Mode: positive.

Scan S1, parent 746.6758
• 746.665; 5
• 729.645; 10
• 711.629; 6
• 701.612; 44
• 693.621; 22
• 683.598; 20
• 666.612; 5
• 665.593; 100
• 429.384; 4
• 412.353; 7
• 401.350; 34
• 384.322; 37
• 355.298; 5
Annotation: Ion formula probably C46H88N3O4+. Another ion of the same compound would help confirm this. Estimated probability 0.67. Retention time: 9.5 min.
Annotated peaks: m/z 384.322 C21H42N3O3+; m/z 412.353 C23H46N3O3+; m/z 665.593 C44H77N2O2+ (loss of C2H11NO2); m/z 666.612 C40H80N3O4+ (loss of C6H8); m/z 729.645 C46H85N2O4+ (loss of NH3)

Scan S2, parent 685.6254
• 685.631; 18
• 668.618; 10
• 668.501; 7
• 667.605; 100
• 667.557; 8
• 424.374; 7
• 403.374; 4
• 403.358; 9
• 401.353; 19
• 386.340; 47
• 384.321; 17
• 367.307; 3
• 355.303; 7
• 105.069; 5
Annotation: C44H81N2O3+; most likely C44H80N2O3 as [M+H]+. No structure assigned. Retention time: 9.5 min.

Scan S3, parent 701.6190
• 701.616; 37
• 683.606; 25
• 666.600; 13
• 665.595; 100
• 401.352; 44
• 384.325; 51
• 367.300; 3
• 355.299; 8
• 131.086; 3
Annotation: [M+H]+ of C44H80N2O4; a weak lead is CCCCCCC(O)CCCCCCCCCCC(=O)NCc1cccc(CNC(=O)CCCCCCCCCCC(O)CCCCCC)c1 or something close to it. Likely class: Fatty Acyls. Estimated probability 0.55. Retention time: 9.6 min.
Possible structures for C44H80N2O4 [M+H]+ (probability): CCCCCCC(O)CCCCCCCCCCC(=O)NCc1cccc(CNC(=O)CCCCCCCCCCC(O)CCCCCC)c1: 0.55; CCCCCCC(O)CCCCCCCCCCC(=O)NCc1ccc(CNC(=O)CCCCCCCCCCC(O)CCCCCC)cc1: 0.05; not listed: 0.40
Annotated peaks: m/z 355.299 C25H39O+; m/z 384.325 C26H42NO+; m/z 401.352 C26H45N2O+; m/z 665.595 C44H77N2O2+ (loss of 2 H2O); m/z 683.606 C44H79N2O3+ (loss of H2O); m/z 701.616 C44H81N2O4+ precursor

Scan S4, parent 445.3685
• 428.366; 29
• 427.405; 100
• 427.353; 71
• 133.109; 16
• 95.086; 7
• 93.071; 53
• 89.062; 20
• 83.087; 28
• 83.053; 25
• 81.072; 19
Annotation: Ion formula probably C29H49O3+. Another ion of the same compound would help confirm this. Retention time: 9.6 min.

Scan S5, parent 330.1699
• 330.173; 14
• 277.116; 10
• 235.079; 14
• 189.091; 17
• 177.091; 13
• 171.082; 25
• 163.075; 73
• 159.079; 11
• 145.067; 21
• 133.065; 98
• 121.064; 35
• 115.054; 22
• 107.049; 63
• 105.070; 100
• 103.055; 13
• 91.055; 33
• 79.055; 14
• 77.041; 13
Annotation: [M+NH4]+ of C19H20O4; a weak lead is c1cc(OCC2CO2)ccc1Cc1ccc(OCC2CO2)cc1 or something close to it. Likely class: Benzene and substituted derivatives. Estimated probability 0.55. Retention time: 9.5 min.
Possible structures for C19H20O4 [M+NH4]+ (probability): c1cc(OCC2CO2)ccc1Cc1ccc(OCC2CO2)cc1: 0.30; c1ccc(OCC2CO2)c(Cc2ccccc2OCC2CO2)c1: 0.12; c1ccc(OCC2CO2)c(Cc2ccc(OCC3CO3)cc2)c1: 0.07; not listed: 0.51
Annotated peaks: m/z 79.055 C6H7+; m/z 91.055 C7H7+; m/z 103.055 C8H7+; m/z 105.070 C8H9+; m/z 107.049 C7H7O+; m/z 115.054 C9H7+; m/z 121.064 C8H9O+; m/z 133.065 C9H9O+ (loss of C10H15NO3); m/z 159.079 C11H11O+ (loss of C8H13NO3); m/z 163.075 C10H11O2+ (loss of C9H13NO2); m/z 171.082 C12H11O+ (loss of C7H13NO3); m/z 177.091 C11H13O2+ (loss of C8H11NO2); m/z 189.091 C12H13O2+ (loss of C7H11NO2); m/z 330.173 C19H24NO4+ precursor

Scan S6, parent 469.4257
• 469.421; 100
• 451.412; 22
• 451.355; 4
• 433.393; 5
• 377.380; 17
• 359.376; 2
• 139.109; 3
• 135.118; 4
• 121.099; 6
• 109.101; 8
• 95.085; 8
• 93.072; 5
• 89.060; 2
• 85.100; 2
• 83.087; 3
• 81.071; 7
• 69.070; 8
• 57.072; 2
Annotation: Probably MG 26:1, C29H56O4, as [M+H]+. Estimated probability 0.75. Retention time: 9.5 min.
Annotated peaks: m/z 69.070 C5H9+; m/z 81.071 C6H9+; m/z 85.100 C6H13+; m/z 95.085 C7H11+; m/z 109.101 C8H13+; m/z 135.118 C10H15+; m/z 377.380 C26H49O+ (loss of C3H8O3); m/z 451.412 C29H55O3+ (loss of H2O); m/z 469.421 C29H57O4+ precursor

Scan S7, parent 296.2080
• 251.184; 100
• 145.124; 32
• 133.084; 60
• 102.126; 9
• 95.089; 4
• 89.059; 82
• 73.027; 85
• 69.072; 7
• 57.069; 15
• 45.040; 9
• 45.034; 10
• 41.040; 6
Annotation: C13H30NO6+; most likely C13H26O6 as [M+NH4]+. No structure assigned. Estimated probability 0.89. Retention time: 9.5 min.
Possible structures for C13H26O6 [M+NH4]+ (probability): CCCCOCCOCCOCCOCCOC=O (in silico): 0.22; not listed: 0.78
Annotated peaks: m/z 45.034 C2H5O+; m/z 57.069 C4H9+; m/z 73.027 C3H5O2+; m/z 89.059 C4H9O2+; m/z 145.124 C8H17O2+ (loss of C5H13NO4); m/z 251.184 C12H27O5+ (loss of CH3NO)

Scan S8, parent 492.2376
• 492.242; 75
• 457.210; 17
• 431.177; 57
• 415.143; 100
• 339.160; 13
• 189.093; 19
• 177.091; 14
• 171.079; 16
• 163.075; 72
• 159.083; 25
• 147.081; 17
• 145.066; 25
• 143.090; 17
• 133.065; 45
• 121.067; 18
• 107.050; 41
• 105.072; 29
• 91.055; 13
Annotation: Ion formula C29H34NO6+; adduct and structure open. Retention time: 9.5 min.

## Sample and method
Source given for the study: unidentified soil organisms
Mass spectrometer: TripleTOF 5600
Material: soil
Method: positive mode, TripleTOF 5600
Project: Nitrogen deposition soil samples
Keywords: untargeted soil metabolomics
